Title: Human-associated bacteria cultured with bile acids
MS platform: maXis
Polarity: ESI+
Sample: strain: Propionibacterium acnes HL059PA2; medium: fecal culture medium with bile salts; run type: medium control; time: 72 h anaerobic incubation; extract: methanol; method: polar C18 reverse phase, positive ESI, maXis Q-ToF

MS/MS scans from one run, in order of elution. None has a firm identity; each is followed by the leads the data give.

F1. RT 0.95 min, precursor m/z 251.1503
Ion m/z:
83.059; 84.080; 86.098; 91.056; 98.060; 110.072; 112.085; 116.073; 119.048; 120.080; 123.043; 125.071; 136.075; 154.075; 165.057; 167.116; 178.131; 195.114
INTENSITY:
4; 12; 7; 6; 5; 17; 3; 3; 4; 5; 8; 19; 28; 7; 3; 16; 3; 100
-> C12H19N4O2+; most likely C12H18N4O2 as [M+H]+. No structure assigned. Class: Carboxylic acids and derivatives. A better scan would help confirm this. (p = 0.80).
Peak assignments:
84.080 C5H10N+ (loss of C7H9N3O2)
98.060 C5H8NO+ (loss of C7H11N3O)
110.072 C5H8N3+ (loss of C7H11NO2)
120.080 C8H10N+ (loss of C4H9N3O2)
123.043 C7H7O2+ (loss of C5H12N4)
125.071 C6H9N2O+ (loss of C6H10N2O)
136.075 C8H10NO+ (loss of C4H9N3O)
195.114 C10H15N2O2+ (loss of C2H4N2)
Ranked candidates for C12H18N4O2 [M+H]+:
30% Cyclo(histidyl-leucyl), CC(C)CC1NC(=O)C(Cc2cnc[nH]2)NC1=O
70% other

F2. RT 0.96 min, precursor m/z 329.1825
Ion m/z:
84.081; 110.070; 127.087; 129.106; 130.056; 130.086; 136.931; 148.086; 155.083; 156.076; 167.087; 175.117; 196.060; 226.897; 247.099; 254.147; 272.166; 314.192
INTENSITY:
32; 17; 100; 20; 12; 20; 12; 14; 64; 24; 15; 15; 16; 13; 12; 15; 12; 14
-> Tentative composition C14H25N4O5+.

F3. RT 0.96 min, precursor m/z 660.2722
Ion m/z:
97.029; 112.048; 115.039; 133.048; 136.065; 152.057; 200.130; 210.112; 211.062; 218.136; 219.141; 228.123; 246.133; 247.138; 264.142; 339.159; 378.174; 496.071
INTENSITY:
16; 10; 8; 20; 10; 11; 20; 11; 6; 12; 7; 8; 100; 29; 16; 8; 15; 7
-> By mass alone: 115.039 C5H7O3+, 97.029 C5H5O2+.

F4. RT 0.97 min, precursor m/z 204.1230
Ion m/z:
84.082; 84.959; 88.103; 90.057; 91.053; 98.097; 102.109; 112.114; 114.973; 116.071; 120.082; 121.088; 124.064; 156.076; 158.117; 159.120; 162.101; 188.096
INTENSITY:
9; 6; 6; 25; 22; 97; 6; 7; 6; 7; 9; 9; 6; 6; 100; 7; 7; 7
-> Composition C9H18NO4+; not identified further. Class: Carboxylic acids and derivatives. A better scan would help confirm this. (p = 0.98).
Peak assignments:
84.082 C5H10N+ (loss of C4H8O4)
98.097 C6H12N+ (loss of C3H6O4)
116.071 C5H10NO2+ (loss of C4H8O2)
120.082 C8H10N+ (loss of CH8O4)
158.117 C8H16NO2+ (loss of CH2O2)

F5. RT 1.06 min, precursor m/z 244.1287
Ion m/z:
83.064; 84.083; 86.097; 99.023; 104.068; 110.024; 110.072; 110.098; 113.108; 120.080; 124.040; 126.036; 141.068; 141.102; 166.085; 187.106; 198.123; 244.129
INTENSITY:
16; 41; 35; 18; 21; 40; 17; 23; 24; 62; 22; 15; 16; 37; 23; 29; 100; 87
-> Composition C10H18N3O4+; not identified further. A better scan would help confirm this. (p = 0.92).
Peak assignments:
86.097 C5H12N+ (loss of C5H6N2O4)
110.024 C5H4NO2+ (loss of C5H14N2O2)
113.108 C6H13N2+ (loss of C4H5NO4)
120.080 C8H10N+ (loss of C2H8N2O4)
124.040 C6H6NO2+ (loss of C4H12N2O2)
141.102 C7H13N2O+ (loss of C3H5NO3)
166.085 C9H12NO2+ (loss of CH6N2O2)
198.123 C9H16N3O2+ (loss of CH2O2)
244.129 C10H18N3O4+ precursor

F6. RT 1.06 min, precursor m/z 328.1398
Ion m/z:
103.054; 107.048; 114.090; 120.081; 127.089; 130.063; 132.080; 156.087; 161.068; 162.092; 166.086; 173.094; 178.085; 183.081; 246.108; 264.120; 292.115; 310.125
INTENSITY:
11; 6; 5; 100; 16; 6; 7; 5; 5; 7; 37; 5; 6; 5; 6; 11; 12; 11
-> Tentative composition C15H22NO7+. Class: Carboxylic acids and derivatives. (p = 0.66).
Peak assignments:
103.054 C8H7+
120.081 C8H10N+
132.080 C9H10N+ (loss of C6H12O7)
162.092 C10H12NO+ (loss of C5H10O6)
166.086 C9H12NO2+ (loss of C6H10O5)
183.081 C13H11O+ (loss of C2H11NO6)

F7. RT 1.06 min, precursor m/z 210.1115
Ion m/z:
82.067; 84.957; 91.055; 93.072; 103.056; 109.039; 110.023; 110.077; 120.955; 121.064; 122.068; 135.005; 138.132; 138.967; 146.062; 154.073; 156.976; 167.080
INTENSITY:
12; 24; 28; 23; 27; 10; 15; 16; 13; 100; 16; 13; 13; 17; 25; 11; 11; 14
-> Tentative composition C11H16NO3+. Some main peaks are unassigned, so the spectrum may be mixed.

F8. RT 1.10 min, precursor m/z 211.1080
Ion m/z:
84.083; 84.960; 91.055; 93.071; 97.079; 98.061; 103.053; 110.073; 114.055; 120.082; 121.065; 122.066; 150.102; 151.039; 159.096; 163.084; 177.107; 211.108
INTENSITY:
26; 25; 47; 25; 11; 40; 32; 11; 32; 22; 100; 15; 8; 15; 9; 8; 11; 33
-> Tentative composition C10H15N2O3+. (p = 0.76).
Peak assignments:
91.055 C7H7+ (loss of C3H8N2O3)
98.061 C5H8NO+ (loss of C5H7NO2)
114.055 C5H8NO2+ (loss of C5H7NO)
120.082 C8H10N+ (loss of C2H5NO3)
121.065 C8H9O+ (loss of C2H6N2O2)
151.039 C8H7O3+ (loss of C2H8N2)
211.108 C10H15N2O3+ precursor

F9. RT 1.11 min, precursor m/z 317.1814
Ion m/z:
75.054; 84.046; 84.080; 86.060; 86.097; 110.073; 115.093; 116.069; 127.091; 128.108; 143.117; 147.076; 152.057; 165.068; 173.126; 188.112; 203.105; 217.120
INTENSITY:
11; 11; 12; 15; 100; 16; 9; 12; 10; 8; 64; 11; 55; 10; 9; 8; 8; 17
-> C13H25N4O5+; most likely C13H24N4O5 as [M+H]+. No structure assigned. A better scan would help confirm this. (p = 0.90).
Peak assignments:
75.054 C2H7N2O+
84.080 C5H10N+
86.060 C4H8NO+
86.097 C5H12N+
147.076 C5H11N2O3+ (loss of C8H14N2O2)
217.120 C12H15N3O+•
Ranked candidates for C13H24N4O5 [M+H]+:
14% Gly-Leu-Gln, CC(C)CC(NC(=O)CN)C(=O)NC(CCC(N)=O)C(=O)O
10% Gly-Ile-Gln, CCC(C)C(NC(=O)CN)C(=O)NC(CCC(N)=O)C(=O)O
76% other

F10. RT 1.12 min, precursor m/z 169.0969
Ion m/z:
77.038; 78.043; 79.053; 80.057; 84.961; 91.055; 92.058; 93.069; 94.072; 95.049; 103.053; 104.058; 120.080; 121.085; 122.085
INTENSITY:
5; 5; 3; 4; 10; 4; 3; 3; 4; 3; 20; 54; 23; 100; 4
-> Tentative composition C8H13N2O2+. Some main peaks are unassigned, so the spectrum may be mixed.

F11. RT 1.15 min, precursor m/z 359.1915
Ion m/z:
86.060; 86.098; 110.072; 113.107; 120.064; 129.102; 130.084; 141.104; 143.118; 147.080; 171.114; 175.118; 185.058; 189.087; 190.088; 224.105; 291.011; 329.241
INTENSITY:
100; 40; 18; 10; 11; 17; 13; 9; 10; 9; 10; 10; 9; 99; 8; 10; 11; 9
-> C15H27N4O6+; most likely C15H26N4O6 as [M+H]+. No structure assigned. A better scan would help confirm this. (p = 0.91).
Peak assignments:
86.060 C4H8NO+
110.072 C5H8N3+
113.107 C6H13N2+
129.102 C6H13N2O+
143.118 C7H15N2O+
147.080 C10H11O+
189.087 C7H13N2O4+ (loss of C8H14N2O2)
Ranked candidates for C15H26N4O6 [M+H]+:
9% CC(C)CC(NC(=O)CN)C(=O)N1CC(O)CC1C(=O)NCC(=O)O (in silico)
4% CCC(C)C(NC(=O)CN)C(=O)N1CC(O)CC1C(=O)NCC(=O)O (in silico)
87% other

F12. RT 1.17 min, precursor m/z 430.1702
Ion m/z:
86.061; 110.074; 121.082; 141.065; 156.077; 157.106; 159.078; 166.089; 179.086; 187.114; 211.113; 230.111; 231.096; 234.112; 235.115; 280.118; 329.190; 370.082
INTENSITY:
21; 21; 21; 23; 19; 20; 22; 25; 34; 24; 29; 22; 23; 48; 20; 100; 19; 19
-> Tentative composition C19H28NO10+. A better scan would help confirm this.

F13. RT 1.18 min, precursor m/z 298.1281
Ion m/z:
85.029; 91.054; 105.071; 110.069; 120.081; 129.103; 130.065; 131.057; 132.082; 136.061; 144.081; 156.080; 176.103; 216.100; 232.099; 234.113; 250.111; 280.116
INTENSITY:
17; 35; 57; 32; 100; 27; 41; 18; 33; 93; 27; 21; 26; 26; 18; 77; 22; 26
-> C14H20NO6+; most likely C14H19NO6 as [M+H]+. No structure assigned. (p = 0.89).
Peak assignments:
85.029 C4H5O2+
91.054 C7H7+
120.081 C8H10N+ (loss of C6H10O6)
130.065 C9H8N+ (loss of C5H12O6)
136.061 C4H10NO4+ (loss of C10H10O2)
144.081 C10H10N+ (loss of C4H10O6)
156.080 C11H10N+ (loss of C3H10O6)
234.113 C13H16NO3+ (loss of CH2O2 + H2O)
280.116 C14H18NO5+ (loss of H2O)
Ranked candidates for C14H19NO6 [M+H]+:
22% O=C(O)C(Cc1ccccc1)NCC(=O)C(O)C(O)CO
10% O=C(O)C(Cc1ccccc1)NCC1(O)OCC(O)C1O
3% O=CC(NC(Cc1ccccc1)C(=O)O)C(O)C(O)CO (in silico)
65% other

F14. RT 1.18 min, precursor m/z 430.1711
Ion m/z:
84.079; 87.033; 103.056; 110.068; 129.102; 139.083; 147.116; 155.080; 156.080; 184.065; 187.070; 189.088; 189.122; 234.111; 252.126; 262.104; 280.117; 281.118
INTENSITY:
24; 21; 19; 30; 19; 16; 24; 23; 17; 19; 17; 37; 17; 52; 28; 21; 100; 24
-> Tentative composition C19H28NO10+. A better scan would help confirm this.

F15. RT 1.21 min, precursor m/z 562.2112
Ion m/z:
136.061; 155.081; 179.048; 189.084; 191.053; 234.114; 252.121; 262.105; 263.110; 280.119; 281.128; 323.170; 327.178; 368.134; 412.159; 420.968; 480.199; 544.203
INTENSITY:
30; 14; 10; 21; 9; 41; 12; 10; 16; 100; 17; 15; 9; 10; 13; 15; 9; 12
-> Tentative composition C24H36NO14+. A better scan would help confirm this. (p = 0.58).
Peak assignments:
179.048 C13H7O+
280.119 C14H18NO5+
323.170 C14H27O8+
327.178 C17H27O6+
368.134 C17H22NO8+ (loss of C7H14O6)
412.159 C19H26NO9+ (loss of C5H10O5)
544.203 C24H34NO13+ (loss of H2O)
